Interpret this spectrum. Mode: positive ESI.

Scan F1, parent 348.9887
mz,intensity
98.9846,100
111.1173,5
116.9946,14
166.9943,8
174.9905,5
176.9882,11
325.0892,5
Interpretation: Tentative composition C9H18Cl3NaO4P+. The call may need more than this one scan. Retention 475 s.

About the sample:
Source: Taonia atomaria
Instrument: LCMS-qTOF
Preparation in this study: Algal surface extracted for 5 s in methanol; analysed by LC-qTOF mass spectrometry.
This injection: extract: methanol, 5 s surface dip; material: algal surface extract
Title: Taonia atomaria EMPREINTES project
